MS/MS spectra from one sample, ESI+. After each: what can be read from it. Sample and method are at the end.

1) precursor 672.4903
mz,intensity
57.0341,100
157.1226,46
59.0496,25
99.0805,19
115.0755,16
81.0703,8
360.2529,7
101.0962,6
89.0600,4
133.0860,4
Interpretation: Fragments: 157.1226 C9H17O2+, 57.0341 C3H5O+. Likely formula C33H66O12 ([M+NH4]+, ion C33H70NO12+). (p = 0.83). RT = 631 s.
Structure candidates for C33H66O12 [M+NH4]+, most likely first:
  0.05 CC(O)COC(C)COC(C)COC(C)COC(C)COC(C)COC(C)COC(C)COC(C)COC(C)COCC1CO1 (in silico)
  0.05 C=CCOCC(C)OCC(C)OCC(C)OCC(C)OCC(C)OCC(C)OCC(C)OCC(C)OCCOCCOCCO (in silico)
  0.90 none of these

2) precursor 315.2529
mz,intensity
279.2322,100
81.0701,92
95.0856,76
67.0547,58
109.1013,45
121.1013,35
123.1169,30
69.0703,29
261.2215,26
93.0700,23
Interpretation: Mass differences fit 2 H2O to 279.2322, 3 H2O to 261.2215. Peaks explained: 279.2322 C18H31O2+, 95.0856 C7H11+, 81.0701 C6H9+. Tentatively the lipid FA 18:1;O2 (C18H34O4, [M+H]+). (p = 0.54). RT = 626 s

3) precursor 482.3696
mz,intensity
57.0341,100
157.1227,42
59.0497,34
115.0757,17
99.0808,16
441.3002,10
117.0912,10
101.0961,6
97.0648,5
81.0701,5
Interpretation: Likely formula C24H48O8 ([M+NH4]+, ion C24H52NO8+). Class: Organooxygen compounds. (p = 0.88). RT = 603 s.
Structure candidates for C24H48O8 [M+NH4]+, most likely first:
  0.22 C=CCOCC(C)OCC(C)OCC(C)OCC(C)OCC(C)OCC(C)OCC(C)O (in silico)
  0.78 none of these

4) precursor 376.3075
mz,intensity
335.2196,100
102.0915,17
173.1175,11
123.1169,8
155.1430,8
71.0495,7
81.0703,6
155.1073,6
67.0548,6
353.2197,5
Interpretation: By mass alone: 173.1175 C9H17O3+, 123.1169 C9H15+, 102.0915 C5H12NO+. No confident formula. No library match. RT = 632 s

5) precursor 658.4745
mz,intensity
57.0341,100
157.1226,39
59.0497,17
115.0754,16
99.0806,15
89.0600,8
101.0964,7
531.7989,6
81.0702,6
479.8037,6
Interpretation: Likely formula C32H64O12 ([M+NH4]+, ion C32H68NO12+). Class: Organooxygen compounds. (p = 0.85). RT = 608 s

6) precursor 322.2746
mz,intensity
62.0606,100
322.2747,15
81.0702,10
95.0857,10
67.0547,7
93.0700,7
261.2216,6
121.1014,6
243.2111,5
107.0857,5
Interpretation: Main product ions: 261.2216 C18H29O+, 95.0857 C7H11+, 93.0700 C7H9+, 81.0702 C6H9+, 67.0547 C5H7+, 62.0606 C2H8NO+. Tentatively the lipid NAE 18:3 (C20H35NO2, [M+H]+). (p = 0.98). RT = 618 s

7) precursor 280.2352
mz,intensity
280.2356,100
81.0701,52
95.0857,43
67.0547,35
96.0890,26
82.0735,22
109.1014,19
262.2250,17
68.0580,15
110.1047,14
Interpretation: Mass differences fit H2O to 262.2250. The ion is C18H31O2+. The selected precursor is its M+1 isotope peak. (p = 0.98). RT = 626 s

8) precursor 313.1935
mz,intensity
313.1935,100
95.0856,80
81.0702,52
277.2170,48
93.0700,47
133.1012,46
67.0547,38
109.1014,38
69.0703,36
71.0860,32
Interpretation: Mass differences fit HCl to 277.2170. By mass alone: 95.0856 C7H11+, 93.0700 C7H9+, 81.0702 C6H9+. No confident formula. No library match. RT = 639 s

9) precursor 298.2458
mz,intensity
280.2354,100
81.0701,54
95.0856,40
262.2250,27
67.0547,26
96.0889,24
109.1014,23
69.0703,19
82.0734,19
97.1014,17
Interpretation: Mass differences fit H2O to 280.2354, 2 H2O to 262.2250. The ion is C18H33O3+. The selected precursor is its M+1 isotope peak. (p = 0.98). RT = 628 s

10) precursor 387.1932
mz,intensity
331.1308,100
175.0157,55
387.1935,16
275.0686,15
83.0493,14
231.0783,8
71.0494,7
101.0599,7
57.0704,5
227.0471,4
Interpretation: Mass differences fit C4H8 to 331.1308. Tentative composition C21H27N2O5+. RT = 612 s

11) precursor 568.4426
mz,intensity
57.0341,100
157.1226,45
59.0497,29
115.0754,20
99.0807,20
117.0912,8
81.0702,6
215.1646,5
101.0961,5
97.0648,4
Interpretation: Likely formula C29H58O9 ([M+NH4]+, ion C29H62NO9+). Class: Organooxygen compounds. (p = 0.88). RT = 635 s

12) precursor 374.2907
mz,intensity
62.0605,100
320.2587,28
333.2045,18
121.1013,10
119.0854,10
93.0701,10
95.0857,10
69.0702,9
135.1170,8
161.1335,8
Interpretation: Mass differences fit 3 H2O to 320.2587. Likely formula C20H39NO5 ([M+H]+, ion C20H40NO5+). (p = 0.81). RT = 614 s

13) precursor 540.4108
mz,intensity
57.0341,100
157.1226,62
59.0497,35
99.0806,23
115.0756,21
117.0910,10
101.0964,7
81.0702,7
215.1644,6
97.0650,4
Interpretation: Fragment formulas: 157.1226 C9H17O2+, 59.0497 C3H7O+, 57.0341 C3H5O+. Likely formula C27H54O9 ([M+NH4]+, ion C27H58NO9+). Class: Organooxygen compounds. (p = 0.89). RT = 636 s.
Structure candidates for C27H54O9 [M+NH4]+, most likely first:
  0.19 C=CCOCC(C)OCC(C)OCC(C)OCC(C)OCC(C)OCC(C)OCC(C)OCC(C)O (in silico)
  0.03 C=CCOC(C)COC(C)COC(C)COC(C)COC(C)COC(C)COC(C)COC(C)CO (in silico)
  0.78 none of these

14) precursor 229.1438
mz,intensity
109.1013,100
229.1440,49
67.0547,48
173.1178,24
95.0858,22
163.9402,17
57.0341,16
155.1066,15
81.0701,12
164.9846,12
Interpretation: Assigned ions: 173.1178 C9H17O3+, 109.1013 C8H13+, 67.0547 C5H7+. Tentative composition C12H21O4+. (p = 0.88). RT = 601 s

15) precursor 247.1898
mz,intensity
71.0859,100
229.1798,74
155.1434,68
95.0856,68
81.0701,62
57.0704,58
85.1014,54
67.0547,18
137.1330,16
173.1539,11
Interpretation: Mass differences fit H2O to 229.1798. Fragments: 229.1798 C13H25O3+, 71.0859 C5H11+. Likely the lipid MG 10:0 (C13H26O4, [M+H]+). (p = 0.85). RT = 599 s

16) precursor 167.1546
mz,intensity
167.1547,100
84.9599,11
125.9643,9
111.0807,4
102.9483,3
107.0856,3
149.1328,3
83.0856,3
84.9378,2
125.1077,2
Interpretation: Mass differences fit C3H6 to 125.1077. Tentative composition C10H19N2+. This spectrum alone may not be enough to confirm it. RT = 613 s

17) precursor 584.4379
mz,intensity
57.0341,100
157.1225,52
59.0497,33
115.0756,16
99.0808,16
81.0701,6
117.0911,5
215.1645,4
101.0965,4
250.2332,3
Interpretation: Fragments: 157.1225 C9H17O2+, 115.0756 C6H11O2+, 99.0808 C6H11O+, 81.0701 C6H9+, 59.0497 C3H7O+, 57.0341 C3H5O+. Likely formula C29H58O10 ([M+NH4]+, ion C29H62NO10+). Class: Organooxygen compounds. (p = 0.87). RT = 634 s.
Structure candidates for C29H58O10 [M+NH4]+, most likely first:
  0.14 C=COC(C)COC(C)COC(C)COC(C)COC(C)COC(C)COC(C)COC(C)COC(C)CO
  0.03 C=COCC(C)OCC(C)OCC(C)OCC(C)OCC(C)OCC(C)OCC(C)OCC(C)OCC(C)O (in silico)
  0.83 none of these

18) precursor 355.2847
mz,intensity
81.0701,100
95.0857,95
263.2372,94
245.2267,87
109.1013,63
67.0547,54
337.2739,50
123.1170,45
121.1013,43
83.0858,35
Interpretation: Mass differences fit H2O to 337.2739. Assigned ions: 263.2372 C18H31O+, 245.2267 C18H29+, 109.1013 C8H13+, 95.0857 C7H11+, 81.0701 C6H9+, 67.0547 C5H7+. Likely formula C21H38O4 ([M+H]+, ion C21H39O4+). (p = 0.97). RT = 641 s

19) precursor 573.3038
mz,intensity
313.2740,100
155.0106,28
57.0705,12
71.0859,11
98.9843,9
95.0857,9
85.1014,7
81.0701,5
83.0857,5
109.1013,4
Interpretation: Likely the lipid LPI 16:0 (C25H49O12P, [M+H]+). (p = 0.79). RT = 636 s

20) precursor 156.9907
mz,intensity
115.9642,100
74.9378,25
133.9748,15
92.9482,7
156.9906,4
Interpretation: Reads as inorganic or metal-containing ion. (p = 0.80). RT = 643 s

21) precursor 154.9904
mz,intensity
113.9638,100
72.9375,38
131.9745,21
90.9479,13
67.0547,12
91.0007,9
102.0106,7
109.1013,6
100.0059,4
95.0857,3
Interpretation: Reads as inorganic or metal-containing ion. (p = 0.80). RT = 618 s

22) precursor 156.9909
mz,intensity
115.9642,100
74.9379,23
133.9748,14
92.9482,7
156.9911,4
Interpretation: Reads as inorganic or metal-containing ion. (p = 0.80). RT = 617 s

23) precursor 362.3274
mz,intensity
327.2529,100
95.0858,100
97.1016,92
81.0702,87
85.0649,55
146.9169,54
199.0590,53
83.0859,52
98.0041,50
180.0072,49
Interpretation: Tentative composition C20H44NO4+. Another ion of the same compound would help confirm this. (p = 0.57). RT = 642 s

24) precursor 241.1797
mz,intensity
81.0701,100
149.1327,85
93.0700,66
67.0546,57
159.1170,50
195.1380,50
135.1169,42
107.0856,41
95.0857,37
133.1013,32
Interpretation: Mass differences fit C2H6O to 195.1380. Main product ions: 149.1327 C11H17+, 93.0700 C7H9+, 81.0701 C6H9+, 67.0546 C5H7+. Tentatively the lipid FA 12:2;O ethyl ester (C14H24O3, [M+H]+). (p = 0.57). RT = 607 s

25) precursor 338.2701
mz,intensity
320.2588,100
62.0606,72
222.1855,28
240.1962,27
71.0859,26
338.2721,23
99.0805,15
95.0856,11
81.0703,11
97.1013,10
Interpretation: Mass differences fit H2O to 320.2588. Likely the lipid NAE 18:3;O (C20H35NO3, [M+H]+). (p = 0.80). RT = 633 s

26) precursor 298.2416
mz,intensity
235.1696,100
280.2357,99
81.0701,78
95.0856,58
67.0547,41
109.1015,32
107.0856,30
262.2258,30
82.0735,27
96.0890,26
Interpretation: By mass alone: 95.0856 C7H11+, 81.0701 C6H9+, 67.0547 C5H7+. No confident formula. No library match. RT = 616 s

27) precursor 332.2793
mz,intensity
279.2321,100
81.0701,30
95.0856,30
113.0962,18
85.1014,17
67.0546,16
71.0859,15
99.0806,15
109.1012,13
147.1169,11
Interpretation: Likely formula C18H34O4 ([M+NH4]+, ion C18H38NO4+). (p = 0.98). RT = 622 s

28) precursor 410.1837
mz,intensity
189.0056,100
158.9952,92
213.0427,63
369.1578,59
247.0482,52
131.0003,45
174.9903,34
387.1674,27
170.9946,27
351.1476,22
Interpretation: Reads as metal adduct ion. (p = 0.63). RT = 634 s

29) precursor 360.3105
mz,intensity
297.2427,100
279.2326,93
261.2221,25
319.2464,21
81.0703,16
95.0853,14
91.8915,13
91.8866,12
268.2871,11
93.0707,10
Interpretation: Tentative composition C20H42NO4+. (p = 0.89). RT = 631 s

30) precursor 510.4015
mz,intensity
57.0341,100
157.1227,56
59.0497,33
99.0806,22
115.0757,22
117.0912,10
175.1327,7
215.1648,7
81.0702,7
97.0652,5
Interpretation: Likely formula C26H52O8 ([M+NH4]+, ion C26H56NO8+). Class: Organooxygen compounds. (p = 0.74). RT = 605 s.
Structure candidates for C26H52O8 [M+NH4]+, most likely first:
  0.08 C=CCOCC(C)OCC(C)OCC(C)OCC(C)OCC(C)OCC(C)OCC(C)OCC (in silico)
  0.04 C=CCOC(C)COC(C)COC(C)COC(C)COC(C)COC(C)COC(C)COCC (in silico)
  0.88 none of these

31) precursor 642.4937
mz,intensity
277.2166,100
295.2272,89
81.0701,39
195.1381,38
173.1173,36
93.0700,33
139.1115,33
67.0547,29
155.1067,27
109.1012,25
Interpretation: Candidate ion formulas, none certain: C36H68NO8+ (100% of fragment height). Under C36H68NO8+: peaks explained: 295.2272 C18H31O3+, 277.2166 C18H29O2+. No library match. RT = 627 s

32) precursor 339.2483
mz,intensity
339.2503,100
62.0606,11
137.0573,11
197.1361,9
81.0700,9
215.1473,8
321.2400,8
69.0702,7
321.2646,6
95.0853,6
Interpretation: By mass alone: 81.0700 C6H9+, 69.0702 C5H9+, 62.0606 C2H8NO+. No confident formula. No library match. RT = 642 s

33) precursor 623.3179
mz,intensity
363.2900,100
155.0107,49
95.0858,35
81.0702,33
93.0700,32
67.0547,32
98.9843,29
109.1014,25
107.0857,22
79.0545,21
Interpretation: Likely the lipid LPI 20:3 (C29H51O12P, [M+H]+). (p = 0.72). RT = 620 s

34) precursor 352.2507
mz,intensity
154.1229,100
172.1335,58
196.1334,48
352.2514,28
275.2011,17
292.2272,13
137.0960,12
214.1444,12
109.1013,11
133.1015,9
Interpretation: By mass alone: 137.0960 C9H13O+, 133.1015 C10H13+, 109.1013 C8H13+. No confident formula. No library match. RT = 599 s

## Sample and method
MS platform: Q Exactive
Extract: methanol-water 1:1
Method: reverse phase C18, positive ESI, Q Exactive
Material: Burger
Title: Burger ingredients common human diet
